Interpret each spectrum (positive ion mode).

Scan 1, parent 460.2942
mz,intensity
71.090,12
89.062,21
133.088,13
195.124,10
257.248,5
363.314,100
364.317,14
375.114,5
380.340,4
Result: Ion formula probably C20H46NO8S+. This scan alone may not settle the call. RT 185 s.

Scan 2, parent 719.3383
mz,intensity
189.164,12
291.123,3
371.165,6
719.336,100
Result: Ion formula probably C42H44N6NaO4+. (p = 0.54). RT 189 s.
Peaks:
  719.336 = precursor
  371.165 = C25H23O3+
  189.164 = C14H21+

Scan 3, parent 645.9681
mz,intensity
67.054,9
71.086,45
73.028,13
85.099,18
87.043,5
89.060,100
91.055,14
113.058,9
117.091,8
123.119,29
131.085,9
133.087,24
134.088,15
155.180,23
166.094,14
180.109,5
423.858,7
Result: Low-mass fragments fit 155.180 C11H23+, 117.091 C6H13O2+, 91.055 C7H7+, 89.060 C4H9O2+, 73.028 C3H5O2+, 71.086 C5H11+, 67.054 C5H7+. Often a marker: 89.060 (polyethylene glycol unit); isomers are possible. Formula: undetermined. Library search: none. RT 238 s.

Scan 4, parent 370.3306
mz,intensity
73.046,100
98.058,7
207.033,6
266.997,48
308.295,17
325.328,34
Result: Reads as siloxane background ion. (p = 0.95). RT 244 s.

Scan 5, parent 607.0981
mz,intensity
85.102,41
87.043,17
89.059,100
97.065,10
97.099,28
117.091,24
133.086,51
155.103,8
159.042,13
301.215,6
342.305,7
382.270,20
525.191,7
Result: Low-mass fragments fit 97.065 C6H9O+, 89.059 C4H9O2+, 85.102 C6H13+. Often a marker: 89.059 (polyethylene glycol unit); isomers are possible. Formula: undetermined. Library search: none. RT 259 s.

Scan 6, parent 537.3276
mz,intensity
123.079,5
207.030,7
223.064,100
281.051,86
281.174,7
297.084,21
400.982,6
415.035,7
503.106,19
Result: Reads as siloxane background ion. (p = 0.95). RT 302 s.

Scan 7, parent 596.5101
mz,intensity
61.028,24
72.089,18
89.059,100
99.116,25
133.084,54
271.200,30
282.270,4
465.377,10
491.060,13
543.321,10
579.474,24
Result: Low-mass fragments fit 89.059 C4H9O2+, 61.028 C2H5O2+. Often a marker: 89.059 (polyethylene glycol unit); isomers are possible. Formula: undetermined. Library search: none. RT 309 s.

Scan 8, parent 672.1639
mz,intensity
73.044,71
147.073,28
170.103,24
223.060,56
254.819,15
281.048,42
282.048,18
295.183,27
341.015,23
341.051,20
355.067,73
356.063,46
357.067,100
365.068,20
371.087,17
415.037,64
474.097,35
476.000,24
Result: Low-mass fragments fit 170.103 C6H12N5O+. Formula: undetermined. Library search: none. RT 340 s.

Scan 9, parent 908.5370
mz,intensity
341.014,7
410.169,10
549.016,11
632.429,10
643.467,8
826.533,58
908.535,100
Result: Ion formula probably C47H81NaO13P+. The selected precursor is its M+1 isotope peak. RT 351 s.

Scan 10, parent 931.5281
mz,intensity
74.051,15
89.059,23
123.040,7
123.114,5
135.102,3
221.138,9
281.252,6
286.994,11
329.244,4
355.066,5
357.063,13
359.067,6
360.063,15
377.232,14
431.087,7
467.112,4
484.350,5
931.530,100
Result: Low-mass fragments fit 135.102 C6H15O3+, 89.059 C4H9O2+. Often a marker: 89.059 (polyethylene glycol unit); isomers are possible. Formula: undetermined. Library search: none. RT 355 s.

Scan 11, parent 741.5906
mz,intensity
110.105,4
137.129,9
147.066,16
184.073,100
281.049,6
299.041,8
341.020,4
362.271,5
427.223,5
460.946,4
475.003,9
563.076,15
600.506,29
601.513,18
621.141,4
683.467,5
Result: Likely formula C42H81N2O6P ([M+H]+, ion C42H82N2O6P+). This scan alone may not settle the call. (p = 0.71). RT 382 s.
Peaks:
  184.073 = C5H15NO4P+

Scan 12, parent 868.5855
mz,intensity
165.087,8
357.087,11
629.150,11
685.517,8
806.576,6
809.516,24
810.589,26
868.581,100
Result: Ion formula probably C46H83N3O10P+. This ion alone may not settle the call. (p = 0.54). RT 384 s.
Peaks:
  868.581 = precursor
  810.589 = C45H83N2O8P+•
  809.516 = C44H76NO10P+•
  165.087 = C5H13N2O4+

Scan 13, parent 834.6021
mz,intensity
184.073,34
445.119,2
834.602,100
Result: Ion formula probably C48H85NO8P+. (p = 0.63). RT 393 s.
Peaks:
  834.602 = precursor
  184.073 = C5H15NO4P+

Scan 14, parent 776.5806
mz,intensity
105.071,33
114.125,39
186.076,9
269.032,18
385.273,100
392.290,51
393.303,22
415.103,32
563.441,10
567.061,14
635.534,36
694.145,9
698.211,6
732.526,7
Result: Ion formula probably C38H82NO14+. This spectrum alone may not be enough to confirm it. (p = 0.61). RT 402 s.
Peaks:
  393.303 = C27H39NO+•
  392.290 = C24H40O4+•
  385.273 = C25H37O3+
  186.076 = C8H12NO4+
  105.071 = C8H9+

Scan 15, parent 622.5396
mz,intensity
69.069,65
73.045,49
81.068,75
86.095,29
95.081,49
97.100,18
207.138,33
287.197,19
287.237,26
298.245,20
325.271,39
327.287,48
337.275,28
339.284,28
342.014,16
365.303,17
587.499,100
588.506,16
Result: Neutral losses: H2O + NH3 to 587.499. Low-mass fragments fit 97.100 C7H13+, 69.069 C5H9+. Formula: undetermined. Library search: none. RT 404 s.

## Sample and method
Mass spectrometer: 6560 Q-TOF LC/MS
Study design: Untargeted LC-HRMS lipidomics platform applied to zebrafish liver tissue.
Run details: run type: pooled QC
Dataset: Lipidomics of zebrafish liver tissues
Tags: lipidomics
